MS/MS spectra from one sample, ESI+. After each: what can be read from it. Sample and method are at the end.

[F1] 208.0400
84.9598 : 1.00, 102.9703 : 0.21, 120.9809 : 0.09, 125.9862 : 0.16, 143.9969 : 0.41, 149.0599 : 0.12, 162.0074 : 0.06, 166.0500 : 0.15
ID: Reads as calcium adduct ion (CaC7H10N3O2+). Estimated probability 0.80. tR 3.0 min.

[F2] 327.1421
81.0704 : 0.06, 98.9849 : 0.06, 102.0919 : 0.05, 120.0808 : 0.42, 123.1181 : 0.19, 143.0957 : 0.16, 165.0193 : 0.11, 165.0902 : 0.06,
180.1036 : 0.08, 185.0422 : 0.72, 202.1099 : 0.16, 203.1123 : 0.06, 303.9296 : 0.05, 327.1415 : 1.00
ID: By mass alone: 120.0808 C8H10N+, 102.0919 C5H12NO+, 81.0704 C6H9+. Often a marker: 120.0808 (phenylalanine immonium); isomers are possible. No confident formula. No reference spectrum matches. tR 3.0 min.

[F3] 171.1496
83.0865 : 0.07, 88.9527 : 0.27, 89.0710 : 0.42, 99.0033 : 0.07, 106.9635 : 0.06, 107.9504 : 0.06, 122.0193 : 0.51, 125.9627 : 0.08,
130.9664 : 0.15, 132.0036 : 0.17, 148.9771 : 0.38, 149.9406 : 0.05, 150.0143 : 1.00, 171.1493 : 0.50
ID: Tentative composition C9H19N2O+. The call may need more than this one scan. Much of the strong signal is not assigned to this ion. tR 3.1 min.

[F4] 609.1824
85.0293 : 0.22 [C4H5O2+], 161.0617 : 0.22, 299.0550 : 0.68 [C16H11O6+], 315.0495 : 0.74 [C16H11O7+], 329.0699 : 0.26 [C10H17O12+], 339.0930 : 0.36 [C12H19O11+], 367.0814 : 0.55 [C20H15O7+], 395.0756 : 1.00,
396.0813 : 0.29, 409.0928 : 0.28, 413.0864 : 0.52 [C21H17O9+], 427.1036 : 0.35 [C22H19O9+], 431.0981 : 0.28 [C21H19O10+], 445.1225 : 0.23
ID: Ion formula C28H33O15+; adduct and structure open. Estimated probability 0.99. tR 3.0 min.

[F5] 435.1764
75.0443 : 0.45 [C3H7O2+], 86.0973 : 0.26 [C5H12N+], 93.0548 : 1.00 [C3H9O3+], 132.0461 : 0.67, 149.0237 : 0.31 [C8H5O3+], 149.0613 : 0.10, 150.0568 : 0.17, 177.0565 : 0.16 [C13H7N+•],
209.0838 : 0.20 [C14H11NO+•], 221.1554 : 0.07, 239.1672 : 0.06, 269.0958 : 0.15 [C20H13O+], 275.1254 : 0.31 [C11H19N2O6+], 417.1667 : 0.11 [C21H25N2O7+ (loss of H2O)]
ID: Ion C21H27N2O8+, likely [M+H]+ of C21H26N2O8; structure open. This scan alone may not settle the call. Estimated probability 0.80. tR 3.0 min.
Candidates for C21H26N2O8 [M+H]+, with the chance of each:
- O=C(Nc1ccc(Cc2ccc(NC(=O)OCC(O)CO)cc2)cc1)OCC(O)CO (in silico) 0.15
- not listed 0.85

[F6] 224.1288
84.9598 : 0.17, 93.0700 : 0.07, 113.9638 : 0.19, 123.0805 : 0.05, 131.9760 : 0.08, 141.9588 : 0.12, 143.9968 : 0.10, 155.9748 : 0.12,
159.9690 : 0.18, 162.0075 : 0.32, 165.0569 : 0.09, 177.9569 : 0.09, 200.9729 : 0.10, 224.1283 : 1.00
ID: Tentative composition C12H18NO3+. The call may need more than this one scan. Much of the strong signal is not assigned to this ion. tR 3.0 min.

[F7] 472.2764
85.0285 : 1.00 [C4H5O2+], 97.0285 : 0.23 [C5H5O2+], 102.0915 : 0.57, 109.0295 : 0.08, 123.1179 : 0.05, 127.0390 : 0.45 [C6H7O3+], 133.1024 : 0.05, 145.0496 : 0.75 [C6H9O4+],
163.0604 : 0.17 [C6H11O5+], 192.0396 : 0.15, 201.0577 : 0.08, 295.1000 : 0.09
ID: Tentative composition C20H42NO11+. Estimated probability 0.73. tR 2.9 min.

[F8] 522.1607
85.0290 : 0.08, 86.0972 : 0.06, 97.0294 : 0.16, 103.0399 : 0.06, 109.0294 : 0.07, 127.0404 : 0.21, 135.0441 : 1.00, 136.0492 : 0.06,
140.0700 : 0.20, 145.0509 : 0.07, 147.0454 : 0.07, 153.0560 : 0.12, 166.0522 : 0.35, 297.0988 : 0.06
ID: By mass alone: 103.0399 C4H7O3+, 86.0972 C5H12N+, 85.0290 C4H5O2+. No confident formula. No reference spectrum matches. tR 3.1 min.

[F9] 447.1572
85.0292 : 0.01 [C4H5O2+], 97.0292 : 0.01 [C5H5O2+], 123.1176 : 0.01 [C9H15+], 127.0391 : 0.02 [C6H7O3+], 301.1187 : 0.06, 317.0926 : 0.11 [C14H18N2NaO3S+], 318.0956 : 0.02, 331.0807 : 0.03,
345.0944 : 0.01, 373.0821 : 0.04 [C16H18N2NaO5S+ (loss of C4H10O)], 374.0927 : 0.02 [C16H19N2NaO5S+•], 429.1448 : 0.04 [C20H26N2NaO5S+ (loss of H2O)], 430.1543 : 0.01 [C20H27N2NaO5S+•], 447.1559 : 1.00 [C20H28N2NaO6S+ (precursor)]
ID: Ion C20H28N2NaO6S+, likely [M+Na]+ of C20H28N2O6S; structure open. This scan alone may not settle the call. Estimated probability 0.70. tR 3.0 min.

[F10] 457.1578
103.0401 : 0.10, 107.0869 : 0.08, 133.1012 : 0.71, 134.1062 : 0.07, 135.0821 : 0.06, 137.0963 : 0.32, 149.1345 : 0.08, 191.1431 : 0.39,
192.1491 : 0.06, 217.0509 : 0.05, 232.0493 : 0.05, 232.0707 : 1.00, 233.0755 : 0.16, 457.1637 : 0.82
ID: By mass alone: 137.0963 C9H13O+, 133.1012 C10H13+. No confident formula. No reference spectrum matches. tR 3.0 min.

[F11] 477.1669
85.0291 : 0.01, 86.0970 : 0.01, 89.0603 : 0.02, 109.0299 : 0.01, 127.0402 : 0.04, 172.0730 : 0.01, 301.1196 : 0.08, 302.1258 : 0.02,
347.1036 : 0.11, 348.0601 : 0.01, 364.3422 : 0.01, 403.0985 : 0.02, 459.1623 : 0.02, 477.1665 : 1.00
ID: By mass alone: 89.0603 C4H9O2+, 86.0970 C5H12N+, 85.0291 C4H5O2+. Often a marker: 89.0603 (polyethylene glycol unit); isomers are possible. No confident formula. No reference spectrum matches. tR 3.1 min.

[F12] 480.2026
85.0285 : 0.16 [C4H5O2+], 103.0391 : 0.19 [C4H7O3+], 121.0648 : 0.36 [C8H9O+], 127.0389 : 0.18 [C6H7O3+], 145.0286 : 0.16 [C9H5O2+], 145.0513 : 0.12, 149.0600 : 0.15 [C9H9O2+], 175.0390 : 0.23 [C10H7O3+],
177.0547 : 1.00 [C10H9O3+], 209.0809 : 0.21 [C11H13O4+], 295.0959 : 0.27 [C18H15O4+], 312.1225 : 0.22 [C18H18NO4+], 325.1119 : 0.11, 432.1875 : 0.12
ID: Ion C27H30NO7+, likely [M+H]+ of C27H29NO7; structure open. Estimated probability 0.88. tR 3.1 min.
Candidates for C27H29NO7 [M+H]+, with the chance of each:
- COc1cc(C=CC(=O)NCCc2ccc(O)cc2)ccc1OC(CO)C(O)c1ccc(O)cc1 (in silico) 0.16
- not listed 0.84

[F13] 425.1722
83.0863 : 0.04 [C6H11+], 90.9773 : 0.04, 120.0817 : 0.05 [C8H10N+], 147.0441 : 1.00 [C9H7O2+], 148.0488 : 0.07, 149.0764 : 0.10, 218.0820 : 0.15 [C12H12NO3+], 232.9321 : 0.12,
250.9427 : 0.11, 261.1308 : 0.12 [C16H21OS+], 263.1293 : 0.10 [C15H19O4+], 265.1407 : 0.14 [C10H21N2O6+], 295.1148 : 0.10 [C19H19OS+], 407.1656 : 0.06 [C20H27N2O5S+ (loss of H2O)]
ID: Tentative composition C20H29N2O6S+. Another ion of the same compound would help confirm this. Estimated probability 0.53. tR 3.0 min.

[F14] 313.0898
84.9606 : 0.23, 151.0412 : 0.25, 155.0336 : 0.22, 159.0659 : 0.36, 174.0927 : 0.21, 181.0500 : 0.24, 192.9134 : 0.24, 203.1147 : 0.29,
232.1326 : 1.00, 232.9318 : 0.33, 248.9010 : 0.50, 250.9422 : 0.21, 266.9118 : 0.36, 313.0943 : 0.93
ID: No confident formula. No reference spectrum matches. tR 3.0 min.

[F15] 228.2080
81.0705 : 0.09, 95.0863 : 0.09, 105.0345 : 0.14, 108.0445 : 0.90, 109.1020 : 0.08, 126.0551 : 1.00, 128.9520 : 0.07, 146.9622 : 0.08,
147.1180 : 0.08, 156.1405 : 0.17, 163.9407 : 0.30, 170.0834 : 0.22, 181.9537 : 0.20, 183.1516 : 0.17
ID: Tentative composition C12H26N3O+. This scan alone may not settle the call. tR 3.0 min.

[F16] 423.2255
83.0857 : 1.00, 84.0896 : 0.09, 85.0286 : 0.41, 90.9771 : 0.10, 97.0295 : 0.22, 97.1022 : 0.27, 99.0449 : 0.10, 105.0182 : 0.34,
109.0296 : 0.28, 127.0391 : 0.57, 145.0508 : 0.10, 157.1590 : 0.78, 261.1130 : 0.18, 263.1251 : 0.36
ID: By mass alone: 157.1590 C10H21O+, 127.0391 C6H7O3+, 105.0182 C3H5O4+, 99.0449 C5H7O2+, 85.0286 C4H5O2+, 83.0857 C6H11+. No confident formula. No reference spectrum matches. tR 3.0 min.

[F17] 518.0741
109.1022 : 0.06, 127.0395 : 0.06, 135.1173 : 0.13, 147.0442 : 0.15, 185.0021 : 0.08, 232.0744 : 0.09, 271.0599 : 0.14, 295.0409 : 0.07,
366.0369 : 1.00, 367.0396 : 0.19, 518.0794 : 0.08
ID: By mass alone: 135.1173 C10H15+, 127.0395 C6H7O3+. No confident formula. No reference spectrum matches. tR 3.0 min.

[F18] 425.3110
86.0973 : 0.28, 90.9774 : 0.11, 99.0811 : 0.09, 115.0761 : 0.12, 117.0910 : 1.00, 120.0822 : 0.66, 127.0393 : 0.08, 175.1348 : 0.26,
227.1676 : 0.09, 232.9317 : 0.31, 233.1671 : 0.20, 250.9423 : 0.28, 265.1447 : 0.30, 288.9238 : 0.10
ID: By mass alone: 127.0393 C6H7O3+, 115.0761 C6H11O2+, 99.0811 C6H11O+, 86.0973 C5H12N+. Often a marker: 86.0973 (leucine or isoleucine immonium); isomers are possible. No confident formula. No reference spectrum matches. tR 3.1 min.

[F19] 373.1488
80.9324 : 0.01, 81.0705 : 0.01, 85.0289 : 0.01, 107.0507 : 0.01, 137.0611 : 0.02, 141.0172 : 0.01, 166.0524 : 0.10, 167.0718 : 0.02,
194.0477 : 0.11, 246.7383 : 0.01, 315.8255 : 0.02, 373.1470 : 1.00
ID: By mass alone: 85.0289 C4H5O2+, 81.0705 C6H9+. No confident formula. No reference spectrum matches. tR 3.0 min.

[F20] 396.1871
81.0341 : 0.12 [C5H5O+], 85.0286 : 0.92 [C4H5O2+], 87.0086 : 0.35 [C3H3O3+], 97.0284 : 0.60 [C5H5O2+], 99.0440 : 0.23 [C5H7O2+], 105.0183 : 0.58 [C3H5O4+], 109.0287 : 0.29 [C6H5O2+], 127.0390 : 1.00 [C6H7O3+],
145.0497 : 0.54 [C6H9O4+], 159.0290 : 0.32 [C6H7O5+], 185.0446 : 0.14 [C8H9O5+], 231.0534 : 0.19, 235.1306 : 0.34, 329.1563 : 0.27
ID: Ion C16H30NO10+, likely [M+NH4]+ of C16H26O10; structure open. Estimated probability 0.80. tR 3.1 min.
Candidates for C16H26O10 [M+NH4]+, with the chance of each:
- CCCCCCC(=O)OC1OC(COC(=O)CC(=O)O)C(O)C(O)C1O (in silico) 0.15
- not listed 0.85

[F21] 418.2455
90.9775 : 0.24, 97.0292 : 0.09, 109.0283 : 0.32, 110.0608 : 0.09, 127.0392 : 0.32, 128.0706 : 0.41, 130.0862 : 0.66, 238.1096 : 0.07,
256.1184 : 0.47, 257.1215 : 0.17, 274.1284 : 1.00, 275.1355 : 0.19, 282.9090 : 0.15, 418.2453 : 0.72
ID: By mass alone: 127.0392 C6H7O3+, 110.0608 C6H8NO+, 97.0292 C5H5O2+. Candidate ion formulas, none certain: C20H36NO8+, score 0.10. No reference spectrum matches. tR 2.9 min.

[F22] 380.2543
79.9868 : 0.03, 85.0291 : 0.04 [C4H5O2+], 90.9775 : 0.03, 130.0866 : 0.29 [C6H12NO2+], 139.1270 : 0.04, 177.0565 : 0.13, 185.1554 : 0.04, 201.1503 : 0.04 [C14H19N+•],
275.8719 : 0.04, 324.1086 : 0.04, 380.2523 : 1.00 [C18H35N3NaO4+ (precursor)]
ID: Ion C18H35N3NaO4+, likely [M+Na]+ of C18H35N3O4; structure open. Likely class: Polypeptides. Another ion of the same compound would help confirm this. Estimated probability 0.88. tR 3.0 min.

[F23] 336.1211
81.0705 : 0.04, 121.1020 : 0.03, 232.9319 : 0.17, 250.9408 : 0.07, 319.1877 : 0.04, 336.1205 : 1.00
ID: Ion formula C18H19NNaO4+; adduct and structure open. Another ion of the same compound would help confirm this. tR 3.1 min.

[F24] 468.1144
81.0337 : 0.26 [C5H5O+], 85.0286 : 0.26 [C4H5O2+], 95.0128 : 0.32 [C5H3O2+], 97.0286 : 0.29 [C5H5O2+], 109.0285 : 0.50 [C6H5O2+], 113.0234 : 1.00 [C5H5O3+], 127.0391 : 0.38 [C6H7O3+], 166.0521 : 0.14,
194.0448 : 0.77 [C9H8NO4+], 195.0503 : 0.12, 239.0553 : 0.51 [C11H11O6+], 307.1560 : 0.13, 323.1119 : 0.10 [C16H19O7+], 331.0875 : 0.12
ID: Tentative composition C20H22NO12+. Estimated probability 0.58. tR 3.0 min.
Candidates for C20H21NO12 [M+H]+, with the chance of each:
- COc1ccc2c(c1)OC(OC1OC(COC(=O)c3ccco3)C(O)C(O)C1O)C(=O)N2O (in silico) 0.14
- not listed 0.86

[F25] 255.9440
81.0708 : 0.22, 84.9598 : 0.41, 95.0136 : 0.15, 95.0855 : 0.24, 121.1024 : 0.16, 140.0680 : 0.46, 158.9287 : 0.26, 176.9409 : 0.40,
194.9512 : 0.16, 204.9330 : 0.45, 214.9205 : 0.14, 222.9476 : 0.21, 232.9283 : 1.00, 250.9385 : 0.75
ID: Likely inorganic or metal-containing ion. Estimated probability 0.80. tR 3.1 min.

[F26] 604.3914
115.0753 : 0.08 [C6H11O2+], 117.0910 : 1.00 [C6H13O2+], 118.0943 : 0.07, 175.1329 : 0.46 [C9H19O3+], 176.1364 : 0.05, 233.1747 : 0.17 [C12H25O4+], 251.1852 : 0.08 [C12H27O5+], 425.3107 : 0.27 [C21H45O8+],
426.3141 : 0.07, 447.3463 : 0.07
ID: Ion C27H58NO13+, likely [M+NH4]+ of C27H54O13; structure open. Estimated probability 0.82. tR 3.1 min.
Candidates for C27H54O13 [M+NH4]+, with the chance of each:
- CC(O)COC(C)COC(C)COC(C)COC(C)COC(C)COC(C)COC1OC(CO)C(O)C(O)C1O (in silico) 0.14
- CC(CO)OCC(C)OCC(C)OCC(C)OCC(C)OCC(C)OCC(C)OC1OC(CO)C(O)C(O)C1O (in silico) 0.04
- not listed 0.82

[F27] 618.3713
89.0598 : 0.07 [C4H9O2+], 103.0754 : 0.13 [C5H11O2+], 117.0911 : 0.13 [C6H13O2+], 131.0703 : 1.00 [C6H11O3+], 132.0738 : 0.06, 133.0859 : 0.04 [C6H13O3+], 140.0700 : 0.06 [C7H10NO2+], 175.1331 : 0.05 [C9H19O3+],
189.1122 : 0.07 [C9H17O4+], 439.2903 : 0.04 [C21H43O9+]
ID: Tentative composition C27H56NO14+. Estimated probability 0.57. tR 3.1 min.

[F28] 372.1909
86.0973 : 0.04 [C5H12N+], 109.1022 : 0.05 [C8H13+], 137.0606 : 0.06 [C8H9O2+], 147.0454 : 0.04, 149.1347 : 0.05, 157.1026 : 0.04, 166.0524 : 0.18 [C11H6N2+•], 167.0721 : 0.04 [C12H9N+•],
194.0323 : 0.04, 194.0480 : 0.20, 209.1180 : 0.20 [C12H17O3+], 210.1206 : 0.05, 259.1944 : 0.16 [C17H25NO+•], 372.1897 : 1.00 [C18H27N3NaO4+ (precursor)]
ID: Ion C18H27N3NaO4+, likely [M+Na]+ of C18H27N3O4; structure open. Another ion of the same compound would help confirm this. Estimated probability 0.77. tR 2.9 min.

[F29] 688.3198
85.0286 : 0.82 [C4H5O2+], 97.0283 : 0.35 [C5H5O2+], 117.0920 : 0.19 [C6H13O2+], 127.0390 : 0.60 [C6H7O3+], 140.0692 : 0.08, 141.0181 : 1.00 [C6H5O4+], 145.0495 : 0.85 [C6H9O4+], 159.0313 : 0.23 [C9H5NO2+•],
163.0623 : 0.24 [C9H9NO2+•], 287.2056 : 0.25, 315.1996 : 0.09, 331.0807 : 0.48 [C17H15O7+], 367.2751 : 0.25, 447.3524 : 0.08
ID: Tentative composition C32H50NO15+. Estimated probability 0.82. tR 3.1 min.

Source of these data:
Source: Zea mays with Bacillus subtilis
Mass spectrometer: Q-Exactive
Preparation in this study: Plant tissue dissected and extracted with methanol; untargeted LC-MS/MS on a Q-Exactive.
Material: corn plant tissue
Extract: methanol
Treatment: Bacillus subtilis inoculation
Data set: Corn-Bacillus Interaction V
Repository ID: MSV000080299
